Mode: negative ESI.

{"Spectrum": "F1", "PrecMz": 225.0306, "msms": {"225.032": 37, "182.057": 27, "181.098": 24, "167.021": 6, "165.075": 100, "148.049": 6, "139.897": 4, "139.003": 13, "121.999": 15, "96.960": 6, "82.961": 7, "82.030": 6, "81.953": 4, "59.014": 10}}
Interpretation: Unknown.

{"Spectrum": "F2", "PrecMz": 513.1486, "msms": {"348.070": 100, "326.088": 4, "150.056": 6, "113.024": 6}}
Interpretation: Candidate ion formulas, none certain: C18H30N2O13P-, score 0.21.

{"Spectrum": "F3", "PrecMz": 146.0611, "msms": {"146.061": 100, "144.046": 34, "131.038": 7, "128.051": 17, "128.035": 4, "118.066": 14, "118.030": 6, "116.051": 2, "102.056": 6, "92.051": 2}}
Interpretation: Ion formula C9H8NO-; adduct and structure open.

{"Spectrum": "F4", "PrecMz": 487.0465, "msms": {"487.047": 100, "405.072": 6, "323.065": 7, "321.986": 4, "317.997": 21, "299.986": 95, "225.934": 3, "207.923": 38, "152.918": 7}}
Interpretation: Likely inorganic or metal-containing ion.

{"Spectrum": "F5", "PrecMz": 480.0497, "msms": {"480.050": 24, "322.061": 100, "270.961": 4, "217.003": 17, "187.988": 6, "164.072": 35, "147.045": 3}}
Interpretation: No annotation.

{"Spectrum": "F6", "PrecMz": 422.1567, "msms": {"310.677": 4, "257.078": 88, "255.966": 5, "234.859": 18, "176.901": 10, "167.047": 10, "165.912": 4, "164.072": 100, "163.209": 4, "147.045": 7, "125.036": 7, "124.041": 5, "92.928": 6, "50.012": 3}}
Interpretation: Candidate ion formulas, none certain: C19H24N3O8-, score 0.81. If right, neutral C19H25N3O8, [M-H]-. Assuming C19H24N3O8-: fragment formulas: 257.078 C10H13N2O6-, 167.047 C7H7N2O3-, 164.072 C9H10NO2-, 147.045 C9H7O2-, 125.036 C5H5N2O2-, 124.041 C6H6NO2-.

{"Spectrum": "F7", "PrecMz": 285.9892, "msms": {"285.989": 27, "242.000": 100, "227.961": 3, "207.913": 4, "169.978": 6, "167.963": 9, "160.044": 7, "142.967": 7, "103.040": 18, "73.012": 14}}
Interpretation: Reads as iron adduct ion (FeC8H10N2O6-).

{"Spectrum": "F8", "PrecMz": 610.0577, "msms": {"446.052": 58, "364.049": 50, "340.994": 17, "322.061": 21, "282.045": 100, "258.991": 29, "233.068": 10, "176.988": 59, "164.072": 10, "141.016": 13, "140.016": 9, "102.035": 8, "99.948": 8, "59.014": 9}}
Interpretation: Not annotated.

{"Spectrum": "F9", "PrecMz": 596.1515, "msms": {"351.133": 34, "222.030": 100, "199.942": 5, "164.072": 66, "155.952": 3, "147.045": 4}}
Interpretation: No annotation.

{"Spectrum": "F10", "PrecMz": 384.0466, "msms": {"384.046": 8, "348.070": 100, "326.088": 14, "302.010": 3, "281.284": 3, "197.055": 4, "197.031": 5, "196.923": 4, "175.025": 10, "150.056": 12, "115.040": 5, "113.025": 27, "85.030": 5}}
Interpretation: Losses from the precursor: HCl to 348.070.

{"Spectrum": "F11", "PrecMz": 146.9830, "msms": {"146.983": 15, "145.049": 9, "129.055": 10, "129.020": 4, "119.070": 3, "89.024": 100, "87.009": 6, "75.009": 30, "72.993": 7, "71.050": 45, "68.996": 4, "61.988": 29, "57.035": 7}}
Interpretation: Not annotated.

{"Spectrum": "F12", "PrecMz": 298.0163, "msms": {"298.017": [100, "C12H10Cl2N3O2- precursor"], "261.962": 2, "224.792": 1, "217.003": 1, "206.962": [7, "C5H3Cl2N3O2-•"], "205.954": [2, "C5H2Cl2N3O2- (C7H8 lost)"], "164.072": [16, "C9H10NO2-"], "163.943": 20, "150.948": [6, "C3HCl2N2O-"], "147.045": [4, "C9H7O2-"], "117.938": [2, "C4Cl2-•"], "72.009": [2, "C2H2NO2-"]}}
Interpretation: Best ion formula, uncertain: C12H10Cl2N3O2-.

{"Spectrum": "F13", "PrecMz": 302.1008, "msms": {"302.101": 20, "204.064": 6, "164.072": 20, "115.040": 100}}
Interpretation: Candidate ion formulas, none certain: C9H21NO8P-, score 0.60. If right, neutral C8H20NO6P, [M+HCOO]-. Assuming C9H21NO8P-: assigned ions: 204.064 C4H15NO6P-, 164.072 C9H10NO2-, 115.040 C5H7O3-.

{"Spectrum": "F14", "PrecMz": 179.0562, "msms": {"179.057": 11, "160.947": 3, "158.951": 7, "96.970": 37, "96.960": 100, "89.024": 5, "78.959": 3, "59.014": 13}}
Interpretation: Ion C6H11O6-, likely [M-H]- of C6H12O6; structure open. Much of the strong signal is not assigned to this ion.

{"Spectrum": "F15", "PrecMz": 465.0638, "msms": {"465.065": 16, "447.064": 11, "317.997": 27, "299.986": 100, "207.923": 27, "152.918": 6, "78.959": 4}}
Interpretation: Likely inorganic or metal-containing ion.

{"Spectrum": "F16", "PrecMz": 291.0210, "msms": {"291.021": [100, "C10H12ClN2O4S- precursor"], "211.064": [85, "C10H12ClN2O- (SO3 lost)"], "80.965": 3, "79.957": 11}}
Interpretation: Ion C10H12ClN2O4S-, likely [M-H]- of C10H13ClN2O4S; structure open.
Chance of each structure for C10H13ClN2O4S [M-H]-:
- 0.13 O=S(=O)(O)Oc1cc(N2CCNCC2)ccc1Cl (in silico)
- 0.87 something else

{"Spectrum": "F17", "PrecMz": 538.1931, "msms": {"351.133": [86, "C17H21NO7-•"], "164.072": [100, "C9H10NO2-"], "147.045": [6, "C9H7O2-"]}}
Interpretation: Best ion formula, uncertain: C25H32NO12-.

{"Spectrum": "F18", "PrecMz": 305.0544, "msms": {"305.055": [12, "C11H14ClN2O6- precursor"], "223.034": 5, "165.075": 5, "164.072": [9, "C9H10NO2-"], "141.017": 100, "137.036": [60, "C6H5N2O2-"], "118.059": 3, "118.051": [5, "C4H8NO3-"], "117.929": 9, "116.929": 5, "59.014": [51, "C2H3O2-"]}}
Interpretation: Best ion formula, uncertain: C11H14ClN2O6-. This ion alone may not settle the call.

{"Spectrum": "F19", "PrecMz": 394.1381, "msms": {"394.138": [6, "C19H19F3N3O3- precursor"], "377.112": [70, "C19H16F3N2O3- (NH3 lost)"], "207.078": [14, "C10H11N2O3-"], "190.051": [100, "C10H8NO3-"], "172.041": [6, "C10H6NO2-"], "164.072": [34, "C9H10NO2-"], "147.045": 3, "146.061": [38, "C9H8NO-"], "144.046": [16, "C9H6NO-"], "128.051": [5, "C9H6N-"], "72.009": 4}}
Interpretation: Ion C19H19F3N3O3-, likely [M-H]- of C19H20F3N3O3; structure open.

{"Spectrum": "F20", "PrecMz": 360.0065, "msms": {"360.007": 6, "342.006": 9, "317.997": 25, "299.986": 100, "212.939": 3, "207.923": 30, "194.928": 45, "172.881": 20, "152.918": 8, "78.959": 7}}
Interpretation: Likely inorganic or metal-containing ion.

{"Spectrum": "F21", "PrecMz": 293.0544, "msms": {"293.054": [29, "C10H14ClN2O6- precursor"], "274.881": 12, "265.121": 8, "257.078": [100, "C10H13N2O6- (HCl lost)"], "232.874": 14, "213.062": 63, "211.065": 7, "194.928": 7, "167.046": [12, "C7H7N2O3-"], "164.039": 9, "128.036": [11, "C5H6NO3-"], "125.036": [29, "C5H5N2O2-"], "92.928": 8, "79.957": 10}}
Interpretation: [M+Cl]- of C10H14N2O6; a weak lead is 5-Methyluridine, Cc1cn(C2OC(CO)C(O)C2O)c(=O)[nH]c1=O or something close to it.
Chance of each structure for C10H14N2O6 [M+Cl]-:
- 0.43 5-Methyluridine, Cc1cn(C2OC(CO)C(O)C2O)c(=O)[nH]c1=O
- 0.05 Cc1cn(C2CC(OO)C(CO)O2)c(=O)[nH]c1=O
- 0.03 Cc1cc(=O)[nH]c(=O)n1C1OC(CO)C(O)C1O
- 0.49 something else

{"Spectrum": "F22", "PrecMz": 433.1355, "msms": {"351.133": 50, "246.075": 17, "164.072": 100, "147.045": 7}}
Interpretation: Candidate ion formulas, none certain: C19H21N4O8-, score 0.08.

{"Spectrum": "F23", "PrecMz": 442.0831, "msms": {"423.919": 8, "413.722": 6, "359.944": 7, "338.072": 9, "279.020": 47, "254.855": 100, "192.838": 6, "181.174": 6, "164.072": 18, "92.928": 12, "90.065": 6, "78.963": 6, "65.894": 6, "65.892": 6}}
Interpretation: Likely inorganic or metal-containing ion.

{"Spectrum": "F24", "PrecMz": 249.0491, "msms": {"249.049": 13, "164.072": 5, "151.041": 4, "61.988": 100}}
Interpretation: Candidate ion formulas, none certain: C4H14N2O8P-, score 0.13.

{"Spectrum": "F25", "PrecMz": 348.0698, "msms": {"348.070": [100, "C14H15NNaO8- precursor"], "288.049": [3, "C12H11NNaO6- (C2H4O2 lost)"], "258.006": 1, "244.059": [1, "C11H11NNaO4-"], "212.033": [1, "C10H7NNaO3-"], "192.067": [4, "C10H10NO3-"], "190.051": [3, "C10H8NO3-"], "172.038": [7, "C8H7NNaO2-"], "164.072": [2, "C9H10NO2-"], "150.056": [7, "C8H8NO2-"], "149.048": [13, "C8H7NO2-•"], "139.001": [2, "C4H4NaO4-"], "113.025": [3, "C5H5O3-"], "71.014": [2, "C3H3O2-"]}}
Interpretation: [M+Na-2H]- of C14H17NO8; probably Acetaminophen glucuronide, CC(=O)Nc1ccc(OC2OC(C(=O)O)C(O)C(O)C2O)cc1 or a near isomer. This ion alone may not settle the call.

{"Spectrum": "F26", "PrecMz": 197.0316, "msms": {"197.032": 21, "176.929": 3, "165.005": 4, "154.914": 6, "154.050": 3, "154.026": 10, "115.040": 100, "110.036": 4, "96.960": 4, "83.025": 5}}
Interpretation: Best ion formula, uncertain: C6H5N4O4-.

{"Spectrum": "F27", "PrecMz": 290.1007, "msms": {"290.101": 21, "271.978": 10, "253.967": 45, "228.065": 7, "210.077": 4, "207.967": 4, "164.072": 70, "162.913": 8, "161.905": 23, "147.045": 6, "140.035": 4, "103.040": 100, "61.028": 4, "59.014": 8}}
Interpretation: No confident match or formula.

{"Spectrum": "F28", "PrecMz": 269.0777, "msms": {"226.932": 19, "226.004": 3, "208.921": 13, "189.041": [13, "C7H9O6- (C4H4N2 lost)"], "187.109": 21, "186.956": 8, "166.911": 8, "137.036": [100, "C6H5N2O2-"], "117.056": [5, "C5H9O3-"], "115.040": 4, "114.952": 8, "109.024": 4, "89.024": [16, "C3H5O3-"], "59.014": [8, "C2H3O2-"]}}
Interpretation: Best ion formula, uncertain: C11H13N2O6-.

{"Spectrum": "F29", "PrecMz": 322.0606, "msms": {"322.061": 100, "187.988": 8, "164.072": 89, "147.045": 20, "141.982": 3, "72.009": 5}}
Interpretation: Candidate ion formulas, none certain: C11H18NO6P2-, score 0.09.
